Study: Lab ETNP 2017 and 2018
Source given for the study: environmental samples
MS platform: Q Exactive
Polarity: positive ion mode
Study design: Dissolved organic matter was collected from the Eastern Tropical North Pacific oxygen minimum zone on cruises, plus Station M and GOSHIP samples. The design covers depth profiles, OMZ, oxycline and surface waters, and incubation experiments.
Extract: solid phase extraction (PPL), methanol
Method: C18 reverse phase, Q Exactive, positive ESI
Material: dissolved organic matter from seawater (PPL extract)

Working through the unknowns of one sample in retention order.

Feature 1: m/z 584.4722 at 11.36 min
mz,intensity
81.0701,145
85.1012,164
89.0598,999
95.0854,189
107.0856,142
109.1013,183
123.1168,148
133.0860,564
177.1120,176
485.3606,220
Tentatively CCCCCCCCCCCCCCOCCOCCOCCOCCOCCOCCOCCOCCO or a related isomer (C30H62O9, [M+NH4]+). Likely class: Organooxygen compounds. A better scan would help confirm this.
Possible structures for C30H62O9 [M+NH4]+ (probability): CCCCCCCCCCCCCCOCCOCCOCCOCCOCCOCCOCCOCCO 0.55; none of these 0.45

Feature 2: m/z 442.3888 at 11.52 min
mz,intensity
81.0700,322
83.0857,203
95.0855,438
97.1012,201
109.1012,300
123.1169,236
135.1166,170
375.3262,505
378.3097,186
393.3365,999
Tentatively the lipid FA 25:2;O2 methyl ester (C26H48O4, [M+NH4]+).

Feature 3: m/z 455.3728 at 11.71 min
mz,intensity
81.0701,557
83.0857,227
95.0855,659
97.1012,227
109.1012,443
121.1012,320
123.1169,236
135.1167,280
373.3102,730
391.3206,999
Peaks explained: 391.3206 C25H43O3+, 373.3102 C25H41O2+, 95.0855 C7H11+, 81.0701 C6H9+. Likely formula C27H50O5 ([M+H]+, ion C27H51O5+).

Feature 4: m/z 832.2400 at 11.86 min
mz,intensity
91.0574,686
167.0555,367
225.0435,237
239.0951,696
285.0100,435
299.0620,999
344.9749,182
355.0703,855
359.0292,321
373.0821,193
Reads as siloxane background ion.

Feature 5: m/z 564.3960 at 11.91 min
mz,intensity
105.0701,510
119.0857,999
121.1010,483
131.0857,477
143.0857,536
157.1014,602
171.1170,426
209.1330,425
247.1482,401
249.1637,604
By mass alone: 157.1014 C12H13+, 143.0857 C11H11+, 119.0857 C9H11+.

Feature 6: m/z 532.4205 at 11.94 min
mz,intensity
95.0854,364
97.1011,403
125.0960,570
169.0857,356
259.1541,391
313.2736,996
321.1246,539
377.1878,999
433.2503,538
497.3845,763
Losses from the precursor: H2O + NH3 to 497.3845. Composition C29H58NO7+; not identified further. Likely class: Glycerolipids.

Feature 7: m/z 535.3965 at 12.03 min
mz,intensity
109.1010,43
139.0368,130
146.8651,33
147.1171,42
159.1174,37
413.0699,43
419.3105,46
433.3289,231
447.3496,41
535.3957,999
By mass alone: 147.1171 C11H15+, 109.1010 C8H13+.

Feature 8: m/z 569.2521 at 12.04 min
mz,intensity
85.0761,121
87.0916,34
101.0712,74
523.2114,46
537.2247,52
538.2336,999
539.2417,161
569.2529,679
Losses from the precursor: CH2O to 539.2417. By mass alone: 101.0712 C4H9N2O+, 85.0761 C4H9N2+.

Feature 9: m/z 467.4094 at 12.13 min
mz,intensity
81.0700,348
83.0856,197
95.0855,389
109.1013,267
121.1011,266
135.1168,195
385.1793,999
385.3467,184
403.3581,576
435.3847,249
Losses from the precursor: CH4O to 435.3847. Likely formula C29H54O4 ([M+H]+, ion C29H55O4+). Likely class: Fatty Acyls.

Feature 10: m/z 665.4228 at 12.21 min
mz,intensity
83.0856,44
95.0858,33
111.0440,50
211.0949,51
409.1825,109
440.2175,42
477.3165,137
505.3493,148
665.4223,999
By mass alone: 111.0440 C6H7O2+, 95.0858 C7H11+, 83.0856 C6H11+.

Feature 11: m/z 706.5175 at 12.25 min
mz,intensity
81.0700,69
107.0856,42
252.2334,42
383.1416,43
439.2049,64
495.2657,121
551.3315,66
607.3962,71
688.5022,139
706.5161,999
By mass alone: 107.0856 C8H11+, 81.0700 C6H9+.

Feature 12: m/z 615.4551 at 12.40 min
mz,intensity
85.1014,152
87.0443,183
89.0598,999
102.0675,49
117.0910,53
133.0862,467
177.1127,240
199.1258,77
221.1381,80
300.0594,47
By mass alone: 133.0862 C6H13O3+, 89.0598 C4H9O2+, 87.0443 C4H7O2+. Possible markers: 133.0862 (polyethylene glycol unit), 89.0598 (polyethylene glycol unit).

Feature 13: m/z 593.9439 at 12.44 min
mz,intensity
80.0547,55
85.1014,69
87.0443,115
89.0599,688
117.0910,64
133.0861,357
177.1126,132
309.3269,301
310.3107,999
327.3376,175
By mass alone: 133.0861 C6H13O3+, 89.0599 C4H9O2+, 87.0443 C4H7O2+. Possible markers: 133.0861 (polyethylene glycol unit), 89.0599 (polyethylene glycol unit).

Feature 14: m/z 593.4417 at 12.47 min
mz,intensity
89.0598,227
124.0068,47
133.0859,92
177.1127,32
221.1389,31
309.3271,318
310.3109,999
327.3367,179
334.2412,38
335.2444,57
By mass alone: 133.0859 C6H13O3+, 89.0598 C4H9O2+. Possible markers: 89.0598 (polyethylene glycol unit).

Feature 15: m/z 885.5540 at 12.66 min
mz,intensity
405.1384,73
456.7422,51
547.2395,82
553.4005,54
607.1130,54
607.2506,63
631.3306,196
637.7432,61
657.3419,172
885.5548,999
Tentatively Pheophytin-b, C=Cc1c(C)c2cc3nc(c4c5[nH]c(cc6nc(cc1[nH]2)C(C=O)=C6CC)c(C)c5C(=O)C4C(=O)OC)C(CCC(=O)OCC=C(C)CCCC(C)CCCC(C)CCCC(C)C)C3C or a related isomer (C55H72N4O6, [M+H]+). Likely class: Tetrapyrroles and derivatives. A better scan would help confirm this.
Possible structures for C55H72N4O6 [M+H]+ (probability): Pheophytin-b, C=Cc1c(C)c2cc3nc(c4c5[nH]c(cc6nc(cc1[nH]2)C(C=O)=C6CC)c(C)c5C(=O)C4C(=O)OC)C(CCC(=O)OCC=C(C)CCCC(C)CCCC(C)CCCC(C)C)C3C 0.51; none of these 0.49

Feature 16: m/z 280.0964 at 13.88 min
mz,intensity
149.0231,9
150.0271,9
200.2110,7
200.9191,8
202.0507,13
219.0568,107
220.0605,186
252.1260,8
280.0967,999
Probably not a sample metabolite as such: calcium adduct ion, CaC11H18N3O3+.
